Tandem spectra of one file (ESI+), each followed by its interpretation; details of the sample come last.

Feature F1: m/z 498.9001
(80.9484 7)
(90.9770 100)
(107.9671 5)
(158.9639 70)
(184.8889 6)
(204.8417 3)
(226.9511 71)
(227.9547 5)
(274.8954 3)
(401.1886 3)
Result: Likely salt cluster ion: C7H3O10F6Na6+. (p = 0.96). Retention 8.3 min.

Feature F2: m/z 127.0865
(58.0658 12) = C3H8N+ (C3H3NO lost)
(59.0611 82) = C2H7N2+ (C4H4O lost)
(68.0501 41) = C4H6N+ (C2H5NO lost)
(70.0657 75) = C4H8N+ (C2H3NO lost)
(81.0452 11) = C4H5N2+ (C2H6O lost)
(82.0657 12) = C5H8N+ (CH3NO lost)
(84.0448 15) = C4H6NO+ (C2H5N lost)
(84.0561 11)
(84.0812 12) = C5H10N+ (HNCO lost)
(85.0482 12)
(85.0765 100) = C4H9N2+ (C2H2O lost)
(86.0605 18) = C4H8NO+ (C2H3N lost)
(86.0970 13)
(109.0762 33) = C6H9N2+ (H2O lost)
(110.0714 17)
(111.0555 25) = C5H7N2O+ (CH4 lost)
(111.0918 63)
(127.0865 50) = C6H11N2O+ precursor
Result: Likely formula C6H10N2O ([M+H]+, ion C6H11N2O+). (p = 0.84). Retention 8.3 min.

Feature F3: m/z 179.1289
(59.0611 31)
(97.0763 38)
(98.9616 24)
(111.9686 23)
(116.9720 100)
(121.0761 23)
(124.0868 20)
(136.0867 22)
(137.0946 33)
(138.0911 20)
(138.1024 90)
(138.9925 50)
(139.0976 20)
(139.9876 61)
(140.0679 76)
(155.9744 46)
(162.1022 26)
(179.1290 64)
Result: Ion formula C9H15N4+; adduct and structure open. A better scan would help confirm this. Retention 8.3 min.

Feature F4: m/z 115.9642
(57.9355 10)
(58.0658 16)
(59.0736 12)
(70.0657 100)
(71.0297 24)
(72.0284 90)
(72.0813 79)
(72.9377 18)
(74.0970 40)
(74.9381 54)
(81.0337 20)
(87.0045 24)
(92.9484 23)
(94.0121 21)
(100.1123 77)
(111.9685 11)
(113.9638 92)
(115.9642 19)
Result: No confident formula. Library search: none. Retention 8.3 min.

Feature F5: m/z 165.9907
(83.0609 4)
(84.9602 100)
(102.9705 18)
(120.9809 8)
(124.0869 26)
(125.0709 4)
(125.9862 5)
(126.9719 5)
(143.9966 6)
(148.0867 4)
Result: Likely inorganic or metal-containing ion. A better scan would help confirm this. (p = 0.78). Retention 8.4 min.

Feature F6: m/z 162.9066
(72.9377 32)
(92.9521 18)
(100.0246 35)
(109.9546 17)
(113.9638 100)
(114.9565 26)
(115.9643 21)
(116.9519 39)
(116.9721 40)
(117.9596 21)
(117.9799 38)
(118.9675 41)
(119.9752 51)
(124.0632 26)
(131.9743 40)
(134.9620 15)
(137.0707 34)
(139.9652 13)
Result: Likely inorganic or metal-containing ion. (p = 0.80). Retention 8.3 min.

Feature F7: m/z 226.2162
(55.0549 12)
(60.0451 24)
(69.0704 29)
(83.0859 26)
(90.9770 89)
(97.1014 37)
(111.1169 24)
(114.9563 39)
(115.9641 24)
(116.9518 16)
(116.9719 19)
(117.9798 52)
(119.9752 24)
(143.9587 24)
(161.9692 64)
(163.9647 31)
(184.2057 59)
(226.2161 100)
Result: Likely inorganic or metal-containing ion. (p = 0.80). Retention 8.3 min.

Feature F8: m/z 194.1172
(58.0658 17) = C3H8N+
(59.0610 4)
(83.9302 4)
(85.0764 4)
(110.0715 5)
(111.0917 5)
(112.0870 4)
(125.9642 5)
(126.9718 5)
(131.9507 5)
(135.0439 54) = C8H7O2+ (C3H9N lost)
(135.1168 8) = C10H15+ (CHNO2 lost)
(136.0470 5)
(136.0868 8)
(149.9613 9)
(172.9772 7)
(176.0816 6)
(194.1173 100) = C11H16NO2+ precursor
Result: Likely formula C11H15NO2 ([M+H]+, ion C11H16NO2+). (p = 0.79). Retention 8.3 min.

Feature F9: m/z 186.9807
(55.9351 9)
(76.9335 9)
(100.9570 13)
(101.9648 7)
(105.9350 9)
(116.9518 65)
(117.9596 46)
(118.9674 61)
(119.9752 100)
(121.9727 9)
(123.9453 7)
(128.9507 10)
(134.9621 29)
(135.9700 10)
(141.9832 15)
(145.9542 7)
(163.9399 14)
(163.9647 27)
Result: Likely inorganic or metal-containing ion. (p = 0.80). Retention 8.4 min.

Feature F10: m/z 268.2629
(55.0550 14) = C4H7+
(57.0706 15) = C4H9+
(60.0451 19) = C2H6NO+
(69.0705 42) = C5H9+
(71.0861 11) = C5H11+
(81.0703 2) = C6H9+
(83.0860 39) = C6H11+
(84.0894 4)
(85.1016 6) = C6H13+
(97.1015 29) = C7H13+
(98.1049 3)
(111.1170 18) = C8H15+
(125.1325 6) = C9H17+
(139.1480 4) = C10H19+
(209.2260 3) = C15H29+ (C2H5NO lost)
(226.2525 49) = C15H32N+ (C2H2O lost)
(227.2558 9)
(268.2630 100) = C17H34NO+ precursor
Result: Best ion formula, uncertain: C17H34NO+. (p = 0.88). Retention 8.4 min.

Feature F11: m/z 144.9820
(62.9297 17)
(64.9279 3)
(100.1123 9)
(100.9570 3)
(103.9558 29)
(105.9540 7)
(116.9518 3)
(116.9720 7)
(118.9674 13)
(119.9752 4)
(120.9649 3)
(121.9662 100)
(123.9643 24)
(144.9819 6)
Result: Likely inorganic or metal-containing ion. (p = 0.80). Retention 8.3 min.

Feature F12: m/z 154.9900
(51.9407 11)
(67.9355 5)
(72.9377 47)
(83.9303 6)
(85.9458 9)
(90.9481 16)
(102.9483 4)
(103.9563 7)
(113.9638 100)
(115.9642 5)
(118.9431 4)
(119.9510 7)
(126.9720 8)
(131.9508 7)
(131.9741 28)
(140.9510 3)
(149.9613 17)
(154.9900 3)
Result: Likely inorganic or metal-containing ion. (p = 0.80). Retention 8.4 min.

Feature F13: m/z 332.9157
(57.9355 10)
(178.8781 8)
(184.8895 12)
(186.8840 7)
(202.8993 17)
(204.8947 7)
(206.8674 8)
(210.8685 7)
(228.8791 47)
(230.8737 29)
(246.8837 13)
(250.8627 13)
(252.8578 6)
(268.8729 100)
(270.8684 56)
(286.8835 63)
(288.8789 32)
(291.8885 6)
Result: Likely inorganic or metal-containing ion. (p = 0.80). Retention 8.3 min.

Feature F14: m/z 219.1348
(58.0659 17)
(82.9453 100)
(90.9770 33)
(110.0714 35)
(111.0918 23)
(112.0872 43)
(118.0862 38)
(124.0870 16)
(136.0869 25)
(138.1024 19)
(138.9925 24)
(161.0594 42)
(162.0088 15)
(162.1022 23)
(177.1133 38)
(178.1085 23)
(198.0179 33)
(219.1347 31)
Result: Ion formula C10H15N6+; adduct and structure open. A better scan would help confirm this. Retention 8.3 min.

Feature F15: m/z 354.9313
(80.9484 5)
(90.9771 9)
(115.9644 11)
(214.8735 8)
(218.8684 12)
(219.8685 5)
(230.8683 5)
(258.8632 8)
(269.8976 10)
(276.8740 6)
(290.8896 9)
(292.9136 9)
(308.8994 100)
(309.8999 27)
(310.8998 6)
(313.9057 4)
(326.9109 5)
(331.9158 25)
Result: Likely inorganic or metal-containing ion. (p = 0.80). Retention 8.3 min.

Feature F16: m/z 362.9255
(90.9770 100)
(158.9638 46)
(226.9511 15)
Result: Likely salt cluster ion: C5H5O10Na6+. (p = 0.94). Retention 8.3 min.

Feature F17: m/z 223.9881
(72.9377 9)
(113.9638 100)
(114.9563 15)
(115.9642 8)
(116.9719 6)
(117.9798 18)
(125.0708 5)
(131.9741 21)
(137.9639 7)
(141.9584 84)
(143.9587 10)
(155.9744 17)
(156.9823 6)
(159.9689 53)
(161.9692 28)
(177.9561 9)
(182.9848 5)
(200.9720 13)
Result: Likely inorganic or metal-containing ion. (p = 0.80). Retention 8.4 min.

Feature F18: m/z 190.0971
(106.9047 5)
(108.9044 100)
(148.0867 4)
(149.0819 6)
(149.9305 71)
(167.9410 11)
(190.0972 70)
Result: Likely inorganic or metal-containing ion. A better scan would help confirm this. (p = 0.78). Retention 8.3 min.

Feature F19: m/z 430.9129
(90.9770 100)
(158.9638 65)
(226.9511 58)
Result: Likely salt cluster ion: C6H6O12Na7+. (p = 0.84). Retention 8.3 min.

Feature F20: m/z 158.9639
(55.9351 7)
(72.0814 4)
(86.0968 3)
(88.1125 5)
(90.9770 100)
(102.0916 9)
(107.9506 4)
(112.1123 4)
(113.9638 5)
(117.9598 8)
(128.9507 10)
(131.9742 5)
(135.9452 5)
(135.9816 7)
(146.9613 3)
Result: Likely inorganic or metal-containing ion. (p = 0.80). Retention 8.3 min.

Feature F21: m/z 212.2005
(55.0550 23) = C4H7+
(60.0451 32) = C2H6NO+
(64.0164 8)
(69.0705 22) = C5H9+
(71.0861 9) = C5H11+
(72.0813 8) = C4H10N+
(83.0860 41) = C6H11+
(88.0761 11) = C4H10NO+
(97.1015 48) = C7H13+
(100.1125 10) = C6H14N+
(111.1168 10) = C8H15+
(131.9297 22)
(149.9402 32)
(153.1634 11) = C11H21+ (C2H5NO lost)
(170.1901 60) = C11H24N+ (C2H2O lost)
(171.1934 11)
(172.9775 10)
(212.2006 100) = C13H26NO+ precursor
Result: Likely formula C13H25NO ([M+H]+, ion C13H26NO+). (p = 0.85). Retention 8.3 min.

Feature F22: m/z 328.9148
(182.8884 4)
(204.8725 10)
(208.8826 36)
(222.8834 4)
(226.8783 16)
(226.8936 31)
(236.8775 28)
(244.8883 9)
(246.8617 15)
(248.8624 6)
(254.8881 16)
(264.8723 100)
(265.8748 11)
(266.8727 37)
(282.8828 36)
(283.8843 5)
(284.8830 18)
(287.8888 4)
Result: Likely inorganic or metal-containing ion. (p = 0.80). Retention 8.4 min.

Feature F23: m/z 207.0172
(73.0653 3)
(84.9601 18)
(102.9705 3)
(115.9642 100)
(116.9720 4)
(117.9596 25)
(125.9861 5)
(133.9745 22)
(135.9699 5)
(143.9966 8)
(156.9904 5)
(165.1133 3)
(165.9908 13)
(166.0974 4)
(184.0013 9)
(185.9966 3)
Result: Likely inorganic or metal-containing ion. (p = 0.80). Retention 8.3 min.

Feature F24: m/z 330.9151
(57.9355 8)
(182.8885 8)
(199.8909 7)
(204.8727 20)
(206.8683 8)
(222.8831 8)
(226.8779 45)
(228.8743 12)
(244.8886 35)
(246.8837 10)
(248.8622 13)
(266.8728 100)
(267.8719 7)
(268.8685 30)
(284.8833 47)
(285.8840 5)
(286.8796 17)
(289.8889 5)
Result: Likely inorganic or metal-containing ion. (p = 0.80). Retention 8.4 min.

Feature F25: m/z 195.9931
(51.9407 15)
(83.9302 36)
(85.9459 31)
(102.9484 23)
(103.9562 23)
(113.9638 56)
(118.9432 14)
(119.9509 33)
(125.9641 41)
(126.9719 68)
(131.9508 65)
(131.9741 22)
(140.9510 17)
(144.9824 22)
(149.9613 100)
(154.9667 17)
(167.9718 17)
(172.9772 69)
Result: Likely inorganic or metal-containing ion. (p = 0.80). Retention 8.3 min.

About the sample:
Sample origin: Homo sapiens
Mass spectrometer: Q Exactive
Sample: material: blood plasma
Dataset: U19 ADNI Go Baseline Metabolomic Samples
